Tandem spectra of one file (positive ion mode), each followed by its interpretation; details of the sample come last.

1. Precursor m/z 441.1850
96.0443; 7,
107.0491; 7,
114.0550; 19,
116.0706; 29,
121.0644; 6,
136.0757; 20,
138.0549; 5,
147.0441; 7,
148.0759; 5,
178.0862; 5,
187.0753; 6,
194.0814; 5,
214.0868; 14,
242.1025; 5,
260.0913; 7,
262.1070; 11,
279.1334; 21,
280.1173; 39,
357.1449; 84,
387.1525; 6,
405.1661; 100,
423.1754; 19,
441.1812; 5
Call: Losses from the precursor: H2O to 423.1754, 2 H2O to 405.1661, C6H10O5 to 279.1334. Ion C20H29N2O9+, likely [M+H]+ of C20H28N2O9; structure open. Eluted at 0.8 min.
Ranked candidates for C20H28N2O9 [M+H]+: O=C(CNC(Cc1ccc(O)cc1)C(=O)N1CCCC1C(=O)O)C(O)C(O)C(O)CO (in silico) 0.09; O=C(O)C1CCCN1C(=O)C(Cc1ccc(O)cc1)NCC1(O)OC(CO)C(O)C1O (in silico) 0.05; other 0.86

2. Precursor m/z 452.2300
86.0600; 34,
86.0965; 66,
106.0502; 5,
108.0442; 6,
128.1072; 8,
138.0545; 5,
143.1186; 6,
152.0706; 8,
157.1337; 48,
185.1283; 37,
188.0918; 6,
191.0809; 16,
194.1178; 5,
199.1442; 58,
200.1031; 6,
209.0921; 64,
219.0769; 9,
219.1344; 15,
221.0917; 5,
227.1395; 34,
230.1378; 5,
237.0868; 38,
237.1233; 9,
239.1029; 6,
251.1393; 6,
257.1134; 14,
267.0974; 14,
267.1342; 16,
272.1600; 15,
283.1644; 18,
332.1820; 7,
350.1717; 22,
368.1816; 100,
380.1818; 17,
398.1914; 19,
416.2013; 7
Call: By mass alone: 143.1186 C7H15N2O+, 86.0965 C5H12N+, 86.0600 C4H8NO+. Often a marker: 86.0965 (leucine or isoleucine immonium); isomers are possible. Ranked ion formulas (unconfirmed): C24H30N5O4+ (score 0.11, explains 96%). Eluted at 0.8 min.

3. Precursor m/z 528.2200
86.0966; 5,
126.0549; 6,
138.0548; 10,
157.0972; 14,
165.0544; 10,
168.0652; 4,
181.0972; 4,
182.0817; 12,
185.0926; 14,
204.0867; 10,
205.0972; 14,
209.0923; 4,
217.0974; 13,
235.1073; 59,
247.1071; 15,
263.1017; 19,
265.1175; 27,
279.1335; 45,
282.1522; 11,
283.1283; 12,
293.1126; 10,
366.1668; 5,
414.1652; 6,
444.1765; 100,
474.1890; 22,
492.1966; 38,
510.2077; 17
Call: Losses from the precursor: H2O to 510.2077, 2 H2O to 492.1966, 3 H2O to 474.1890. Ranked ion formulas (unconfirmed): C23H34N3O11+ (score 0.08, explains 96%). Eluted at 0.9 min.

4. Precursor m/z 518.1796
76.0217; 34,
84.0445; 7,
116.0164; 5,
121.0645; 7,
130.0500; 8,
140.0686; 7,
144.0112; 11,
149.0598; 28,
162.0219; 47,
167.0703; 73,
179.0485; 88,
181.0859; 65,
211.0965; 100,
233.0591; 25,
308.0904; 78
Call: Ion C21H32N3O10S+, likely [M+H]+ of C21H31N3O10S; structure open. Eluted at 1.5 min.
Ranked candidates for C21H31N3O10S [M+H]+: COc1cc(C(CCO)SCC(NC(=O)CCC(N)C(=O)O)C(=O)NCC(=O)O)cc(OC)c1O (in silico) 0.22; other 0.78

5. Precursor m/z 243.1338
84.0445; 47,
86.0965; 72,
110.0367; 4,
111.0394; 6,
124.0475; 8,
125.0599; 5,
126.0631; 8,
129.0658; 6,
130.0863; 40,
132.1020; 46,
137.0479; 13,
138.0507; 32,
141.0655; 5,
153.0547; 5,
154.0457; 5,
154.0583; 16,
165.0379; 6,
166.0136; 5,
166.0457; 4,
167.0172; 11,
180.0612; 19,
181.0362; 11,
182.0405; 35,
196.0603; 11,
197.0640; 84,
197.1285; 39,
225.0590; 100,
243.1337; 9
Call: Losses from the precursor: CH2O2 to 197.1285. Ion C11H19N2O4+, likely [M+H]+ of C11H18N2O4; structure open. Much of the strong signal is not assigned to this ion. Eluted at 2.0 min.

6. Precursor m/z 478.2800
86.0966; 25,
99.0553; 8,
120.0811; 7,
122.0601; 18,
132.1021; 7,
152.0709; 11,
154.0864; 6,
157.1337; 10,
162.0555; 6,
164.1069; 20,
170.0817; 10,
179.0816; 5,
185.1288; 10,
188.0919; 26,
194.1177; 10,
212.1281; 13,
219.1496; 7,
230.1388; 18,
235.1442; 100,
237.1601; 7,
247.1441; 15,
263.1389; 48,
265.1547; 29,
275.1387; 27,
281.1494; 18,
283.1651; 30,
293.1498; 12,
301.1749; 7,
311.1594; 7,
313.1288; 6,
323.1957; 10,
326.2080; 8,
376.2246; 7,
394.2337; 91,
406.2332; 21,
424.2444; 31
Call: By mass alone: 120.0811 C8H10N+, 99.0553 C4H7N2O+, 86.0966 C5H12N+. Often a marker: 86.0966 (leucine or isoleucine immonium); isomers are possible. Eluted at 2.2 min.

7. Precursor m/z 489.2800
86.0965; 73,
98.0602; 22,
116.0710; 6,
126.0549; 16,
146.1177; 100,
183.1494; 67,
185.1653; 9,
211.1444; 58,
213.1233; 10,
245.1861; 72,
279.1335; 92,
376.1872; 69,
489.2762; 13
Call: By mass alone: 116.0710 C5H10NO2+, 86.0965 C5H12N+. Often a marker: 86.0965 (leucine or isoleucine immonium); isomers are possible. Eluted at 2.2 min.

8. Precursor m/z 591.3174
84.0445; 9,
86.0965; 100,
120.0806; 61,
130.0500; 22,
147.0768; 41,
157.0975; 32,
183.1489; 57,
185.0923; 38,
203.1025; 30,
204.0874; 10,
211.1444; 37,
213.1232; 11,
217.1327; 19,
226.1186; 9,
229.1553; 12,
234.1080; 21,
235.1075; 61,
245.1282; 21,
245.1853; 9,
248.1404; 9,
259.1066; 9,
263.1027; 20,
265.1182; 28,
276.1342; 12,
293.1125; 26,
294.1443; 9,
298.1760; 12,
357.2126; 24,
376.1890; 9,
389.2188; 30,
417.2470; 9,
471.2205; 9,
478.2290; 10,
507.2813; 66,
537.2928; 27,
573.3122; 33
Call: Best ion formula, uncertain: C28H43N6O8+. This scan alone may not settle the call. Eluted at 2.3 min.

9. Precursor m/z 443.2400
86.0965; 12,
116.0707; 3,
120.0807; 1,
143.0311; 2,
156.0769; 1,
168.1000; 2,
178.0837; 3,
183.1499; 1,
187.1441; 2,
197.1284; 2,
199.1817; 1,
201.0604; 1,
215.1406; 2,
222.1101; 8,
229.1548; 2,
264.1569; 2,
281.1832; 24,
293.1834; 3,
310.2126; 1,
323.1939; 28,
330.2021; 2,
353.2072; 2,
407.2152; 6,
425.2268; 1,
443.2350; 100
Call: By mass alone: 116.0707 C5H10NO2+, 86.0965 C5H12N+. Often a marker: 86.0965 (leucine or isoleucine immonium); isomers are possible. Ranked ion formulas (unconfirmed): C21H35N2O8+ (score 0.28, explains 97%). Eluted at 2.5 min.

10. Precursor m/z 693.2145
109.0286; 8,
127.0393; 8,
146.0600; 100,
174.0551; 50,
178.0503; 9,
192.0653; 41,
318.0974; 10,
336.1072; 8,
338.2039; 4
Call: Ranked ion formulas (unconfirmed): C31H37N2O16+ (score 0.14, explains 97%). Eluted at 2.8 min.

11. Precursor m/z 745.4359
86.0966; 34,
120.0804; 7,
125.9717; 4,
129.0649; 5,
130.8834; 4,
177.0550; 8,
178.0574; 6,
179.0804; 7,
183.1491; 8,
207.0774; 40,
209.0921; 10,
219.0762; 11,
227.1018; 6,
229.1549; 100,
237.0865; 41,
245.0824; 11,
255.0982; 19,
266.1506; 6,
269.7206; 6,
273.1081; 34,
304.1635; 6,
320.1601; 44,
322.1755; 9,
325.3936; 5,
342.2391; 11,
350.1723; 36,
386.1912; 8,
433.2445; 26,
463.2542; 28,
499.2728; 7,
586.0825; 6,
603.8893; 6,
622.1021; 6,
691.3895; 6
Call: By mass alone: 120.0804 C8H10N+, 86.0966 C5H12N+. Often a marker: 86.0966 (leucine or isoleucine immonium); isomers are possible. Eluted at 3.0 min.

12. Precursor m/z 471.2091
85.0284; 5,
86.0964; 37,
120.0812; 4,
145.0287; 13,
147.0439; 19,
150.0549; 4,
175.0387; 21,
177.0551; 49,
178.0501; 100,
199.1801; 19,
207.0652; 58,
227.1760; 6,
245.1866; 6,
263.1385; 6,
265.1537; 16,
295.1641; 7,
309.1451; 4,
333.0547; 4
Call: Best ion formula, uncertain: C25H31N2O7+. This scan alone may not settle the call. Eluted at 3.1 min.
Ranked candidates for C25H30N2O7 [M+H]+: COc1cc(C=CC(=O)NCCCCNC(=O)C=Cc2cc(OC)c(O)c(OC)c2)ccc1O (in silico) 0.10; other 0.90

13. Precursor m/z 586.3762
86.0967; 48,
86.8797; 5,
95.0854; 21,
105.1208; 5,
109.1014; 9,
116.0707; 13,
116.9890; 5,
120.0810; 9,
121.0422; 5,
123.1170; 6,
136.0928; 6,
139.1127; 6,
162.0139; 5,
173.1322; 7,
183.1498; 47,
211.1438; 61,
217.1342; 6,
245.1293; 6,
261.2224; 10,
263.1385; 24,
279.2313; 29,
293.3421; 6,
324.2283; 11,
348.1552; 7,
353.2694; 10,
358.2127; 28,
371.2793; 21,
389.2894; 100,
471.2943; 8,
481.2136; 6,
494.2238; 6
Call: By mass alone: 173.1322 C13H17+, 139.1127 C9H15O+, 123.1170 C9H15+, 120.0810 C8H10N+, 116.0707 C5H10NO2+, 109.1014 C8H13+, 95.0854 C7H11+, 86.0967 C5H12N+. Often a marker: 86.0967 (leucine or isoleucine immonium); isomers are possible. Eluted at 3.1 min.

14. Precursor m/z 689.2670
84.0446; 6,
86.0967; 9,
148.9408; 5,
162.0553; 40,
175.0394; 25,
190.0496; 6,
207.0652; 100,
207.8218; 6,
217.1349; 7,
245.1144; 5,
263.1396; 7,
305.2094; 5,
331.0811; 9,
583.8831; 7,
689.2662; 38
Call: Best ion formula, uncertain: C35H42N2NaO11+. Another ion of the same compound would help confirm this. Eluted at 3.2 min.

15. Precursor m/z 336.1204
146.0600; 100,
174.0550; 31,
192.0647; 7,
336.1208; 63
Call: [M+Na]+ of C18H19NO4, probably feruloyltyramine, COc1cc(C=CC(=O)NCCc2ccc(O)cc2)ccc1O. Class: Phenols. Another ion of the same compound would help confirm this. Eluted at 3.2 min.

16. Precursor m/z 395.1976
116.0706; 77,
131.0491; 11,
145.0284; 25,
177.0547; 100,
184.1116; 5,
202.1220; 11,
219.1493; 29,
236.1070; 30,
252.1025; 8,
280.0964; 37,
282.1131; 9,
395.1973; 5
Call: Best ion formula, uncertain: C23H27N2O4+. Eluted at 3.7 min.

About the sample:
Sample origin: Zea mays, Bacillus subtilis
MS platform: Q-Exactive
Preparation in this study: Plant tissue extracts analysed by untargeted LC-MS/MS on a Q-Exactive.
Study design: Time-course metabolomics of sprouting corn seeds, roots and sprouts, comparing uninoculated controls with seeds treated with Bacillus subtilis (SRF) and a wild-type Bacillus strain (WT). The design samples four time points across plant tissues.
Sample metadata: time: time point T2; material: seed
Study: Corn Time Laps II
